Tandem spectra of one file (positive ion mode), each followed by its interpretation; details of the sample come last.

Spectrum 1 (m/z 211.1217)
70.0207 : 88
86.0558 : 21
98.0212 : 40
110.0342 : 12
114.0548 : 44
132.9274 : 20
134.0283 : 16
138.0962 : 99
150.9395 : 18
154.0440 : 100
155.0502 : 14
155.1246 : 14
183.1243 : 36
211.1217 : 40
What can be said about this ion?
No formula scored well. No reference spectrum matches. Elutes at 0.9 min.

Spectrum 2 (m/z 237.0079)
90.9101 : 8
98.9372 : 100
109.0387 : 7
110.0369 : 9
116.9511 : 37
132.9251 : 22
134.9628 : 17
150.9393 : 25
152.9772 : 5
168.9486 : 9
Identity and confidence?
Reads as inorganic or metal-containing ion. Confidence 0.80. Elutes at 0.9 min.

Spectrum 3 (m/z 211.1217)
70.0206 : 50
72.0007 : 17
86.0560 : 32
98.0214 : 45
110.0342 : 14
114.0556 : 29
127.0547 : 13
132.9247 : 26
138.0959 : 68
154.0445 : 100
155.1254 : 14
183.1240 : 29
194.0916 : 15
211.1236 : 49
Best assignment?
Small ions: 127.0547 C10H7+. No formula scored well. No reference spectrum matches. Elutes at 0.9 min.

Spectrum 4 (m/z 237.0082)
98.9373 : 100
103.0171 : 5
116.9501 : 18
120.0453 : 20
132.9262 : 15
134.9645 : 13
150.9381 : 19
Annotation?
Reads as inorganic or metal-containing ion. Confidence 0.80. Elutes at 1.0 min.

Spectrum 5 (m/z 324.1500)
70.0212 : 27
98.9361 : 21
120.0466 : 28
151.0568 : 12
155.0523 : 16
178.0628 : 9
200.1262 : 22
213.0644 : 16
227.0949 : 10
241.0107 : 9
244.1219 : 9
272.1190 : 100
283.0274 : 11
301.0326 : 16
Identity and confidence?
No formula scored well. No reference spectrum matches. Elutes at 1.1 min.

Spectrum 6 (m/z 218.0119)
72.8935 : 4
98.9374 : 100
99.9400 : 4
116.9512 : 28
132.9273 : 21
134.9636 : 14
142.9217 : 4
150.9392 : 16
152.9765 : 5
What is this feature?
Reads as inorganic or metal-containing ion. Confidence 0.80. Elutes at 1.1 min.

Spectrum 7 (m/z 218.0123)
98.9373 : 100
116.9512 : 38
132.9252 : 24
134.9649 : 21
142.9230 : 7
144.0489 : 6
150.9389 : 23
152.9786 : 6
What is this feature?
Reads as inorganic or metal-containing ion. Confidence 0.80. Elutes at 1.2 min.

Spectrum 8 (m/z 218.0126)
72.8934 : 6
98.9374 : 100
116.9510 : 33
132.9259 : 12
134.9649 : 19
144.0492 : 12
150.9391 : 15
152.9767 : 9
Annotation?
Reads as inorganic or metal-containing ion. Confidence 0.80. Elutes at 1.2 min.

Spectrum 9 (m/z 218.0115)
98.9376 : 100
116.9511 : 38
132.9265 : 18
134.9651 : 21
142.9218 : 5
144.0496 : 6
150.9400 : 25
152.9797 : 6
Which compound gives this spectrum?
Reads as inorganic or metal-containing ion. Confidence 0.80. Elutes at 1.3 min.

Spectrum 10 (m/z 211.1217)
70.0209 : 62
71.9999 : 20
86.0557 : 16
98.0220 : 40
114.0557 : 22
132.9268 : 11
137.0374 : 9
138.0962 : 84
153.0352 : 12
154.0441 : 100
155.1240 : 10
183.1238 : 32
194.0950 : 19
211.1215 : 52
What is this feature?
Losses from the precursor: NH3 to 194.0950. Small ions: 114.0557 C5H8NO2+. No formula scored well. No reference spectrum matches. Elutes at 1.6 min.

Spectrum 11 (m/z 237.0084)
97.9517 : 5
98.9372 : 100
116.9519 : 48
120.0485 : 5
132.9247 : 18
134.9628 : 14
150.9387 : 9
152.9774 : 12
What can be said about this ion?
Reads as inorganic or metal-containing ion. Confidence 0.80. Elutes at 1.6 min.

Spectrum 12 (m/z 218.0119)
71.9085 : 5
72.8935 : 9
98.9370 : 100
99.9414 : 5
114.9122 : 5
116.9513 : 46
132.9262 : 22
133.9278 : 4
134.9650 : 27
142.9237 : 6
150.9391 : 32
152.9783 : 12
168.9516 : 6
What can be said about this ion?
Reads as inorganic or metal-containing ion. Confidence 0.80. Elutes at 1.7 min.

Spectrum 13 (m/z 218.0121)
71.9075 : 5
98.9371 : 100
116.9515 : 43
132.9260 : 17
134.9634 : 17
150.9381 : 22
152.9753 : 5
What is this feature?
Reads as inorganic or metal-containing ion. Confidence 0.80. Elutes at 1.9 min.

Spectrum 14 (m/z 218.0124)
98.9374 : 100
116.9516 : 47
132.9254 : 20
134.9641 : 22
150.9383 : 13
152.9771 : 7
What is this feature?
Reads as inorganic or metal-containing ion. Confidence 0.80. Elutes at 1.9 min.

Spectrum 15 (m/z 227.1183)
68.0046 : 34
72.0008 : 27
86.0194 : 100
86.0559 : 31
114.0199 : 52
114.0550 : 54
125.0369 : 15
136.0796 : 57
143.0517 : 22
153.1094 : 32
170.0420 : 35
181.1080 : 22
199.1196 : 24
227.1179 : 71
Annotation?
No formula scored well. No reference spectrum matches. Elutes at 2.0 min.

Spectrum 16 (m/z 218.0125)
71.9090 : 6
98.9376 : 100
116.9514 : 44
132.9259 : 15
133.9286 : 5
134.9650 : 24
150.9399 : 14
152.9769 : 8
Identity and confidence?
Reads as inorganic or metal-containing ion. Confidence 0.80. Elutes at 2.1 min.

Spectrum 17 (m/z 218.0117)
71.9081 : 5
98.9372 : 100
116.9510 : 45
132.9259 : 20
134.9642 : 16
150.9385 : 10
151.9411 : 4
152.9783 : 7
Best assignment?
Reads as inorganic or metal-containing ion. Confidence 0.80. Elutes at 2.1 min.

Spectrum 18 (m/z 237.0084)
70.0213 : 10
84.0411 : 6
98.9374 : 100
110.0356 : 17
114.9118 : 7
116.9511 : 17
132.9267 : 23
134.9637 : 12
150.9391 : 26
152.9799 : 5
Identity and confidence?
Reads as inorganic or metal-containing ion. Confidence 0.80. Elutes at 2.3 min.

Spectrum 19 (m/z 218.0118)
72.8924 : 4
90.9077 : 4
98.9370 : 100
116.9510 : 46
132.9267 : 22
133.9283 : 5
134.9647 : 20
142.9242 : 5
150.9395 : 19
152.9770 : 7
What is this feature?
Reads as inorganic or metal-containing ion. Confidence 0.80. Elutes at 2.3 min.

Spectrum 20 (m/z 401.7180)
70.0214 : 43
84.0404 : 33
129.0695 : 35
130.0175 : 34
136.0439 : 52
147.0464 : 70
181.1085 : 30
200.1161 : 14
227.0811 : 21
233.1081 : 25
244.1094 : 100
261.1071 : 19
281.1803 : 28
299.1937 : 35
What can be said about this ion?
Small ions: 129.0695 C10H9+. No formula scored well. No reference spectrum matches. Elutes at 2.4 min.

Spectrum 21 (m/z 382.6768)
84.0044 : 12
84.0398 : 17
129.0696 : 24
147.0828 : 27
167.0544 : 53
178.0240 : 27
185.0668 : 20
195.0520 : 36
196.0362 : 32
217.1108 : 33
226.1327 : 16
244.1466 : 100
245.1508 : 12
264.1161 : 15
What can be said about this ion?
Small ions: 129.0696 C10H9+. No formula scored well. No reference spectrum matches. Elutes at 2.4 min.

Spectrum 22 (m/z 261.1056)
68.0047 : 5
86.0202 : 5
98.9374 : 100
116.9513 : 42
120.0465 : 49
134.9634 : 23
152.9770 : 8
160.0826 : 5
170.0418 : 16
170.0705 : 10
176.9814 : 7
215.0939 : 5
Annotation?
Losses from the precursor: C3H9NO2 to 170.0418. No formula scored well. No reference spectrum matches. Elutes at 2.4 min.

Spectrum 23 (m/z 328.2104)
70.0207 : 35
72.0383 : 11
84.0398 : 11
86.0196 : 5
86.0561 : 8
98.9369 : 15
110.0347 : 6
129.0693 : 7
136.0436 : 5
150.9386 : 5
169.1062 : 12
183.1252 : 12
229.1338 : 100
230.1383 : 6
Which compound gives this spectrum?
Small ions: 129.0693 C10H9+, 110.0347 C4H4N3O+. No formula scored well. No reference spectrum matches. Elutes at 2.4 min.

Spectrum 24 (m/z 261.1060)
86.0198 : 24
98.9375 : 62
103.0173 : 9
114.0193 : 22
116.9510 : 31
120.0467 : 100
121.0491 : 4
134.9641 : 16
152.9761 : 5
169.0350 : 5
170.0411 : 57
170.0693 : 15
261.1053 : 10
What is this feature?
Losses from the precursor: C3H9NO2 to 170.0411. No formula scored well. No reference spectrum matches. Elutes at 2.5 min.

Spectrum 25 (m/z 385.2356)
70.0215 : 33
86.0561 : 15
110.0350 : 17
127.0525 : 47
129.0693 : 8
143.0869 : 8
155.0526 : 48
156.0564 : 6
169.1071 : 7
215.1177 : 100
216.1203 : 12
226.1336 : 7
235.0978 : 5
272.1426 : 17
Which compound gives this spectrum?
Small ions: 129.0693 C10H9+, 110.0350 C4H4N3O+. No formula scored well. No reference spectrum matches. Elutes at 2.6 min.

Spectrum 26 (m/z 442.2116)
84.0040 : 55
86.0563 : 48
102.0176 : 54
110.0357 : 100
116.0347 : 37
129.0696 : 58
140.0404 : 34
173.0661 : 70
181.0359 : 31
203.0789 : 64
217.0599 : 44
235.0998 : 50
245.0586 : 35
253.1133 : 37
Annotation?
Small ions: 129.0696 C10H9+, 116.0347 C4H6NO3+. No formula scored well. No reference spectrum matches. Elutes at 2.6 min.

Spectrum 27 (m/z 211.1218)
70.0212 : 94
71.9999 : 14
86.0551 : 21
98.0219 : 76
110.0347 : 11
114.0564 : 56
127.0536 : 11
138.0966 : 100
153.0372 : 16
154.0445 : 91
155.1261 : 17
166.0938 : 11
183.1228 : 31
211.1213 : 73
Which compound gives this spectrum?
Small ions: 127.0536 C10H7+. No formula scored well. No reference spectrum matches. Elutes at 2.7 min.

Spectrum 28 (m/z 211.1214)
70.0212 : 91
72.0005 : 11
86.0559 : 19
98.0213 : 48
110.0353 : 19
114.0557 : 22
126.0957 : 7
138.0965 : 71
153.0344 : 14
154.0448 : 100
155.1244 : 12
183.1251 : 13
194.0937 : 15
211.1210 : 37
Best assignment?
Losses from the precursor: NH3 to 194.0937, CO to 183.1251. Small ions: 114.0557 C5H8NO2+. No formula scored well. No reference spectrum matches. Elutes at 2.8 min.

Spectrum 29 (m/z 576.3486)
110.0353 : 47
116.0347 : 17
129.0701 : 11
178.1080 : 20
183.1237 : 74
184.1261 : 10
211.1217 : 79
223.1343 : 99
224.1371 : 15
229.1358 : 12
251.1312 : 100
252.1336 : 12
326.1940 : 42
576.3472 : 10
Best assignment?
Small ions: 129.0701 C10H9+, 116.0347 C4H6NO3+. No formula scored well. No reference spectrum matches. Elutes at 3.0 min.

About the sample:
Organism or sample type: Paenibacillus
Mass spectrometer: impact HD
Preparation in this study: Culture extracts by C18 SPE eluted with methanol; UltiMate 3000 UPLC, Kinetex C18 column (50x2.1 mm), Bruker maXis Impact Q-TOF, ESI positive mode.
Medium: BHI
Treatment: coffee extract
Time: 96 h
Material: bacterial culture extract
Study: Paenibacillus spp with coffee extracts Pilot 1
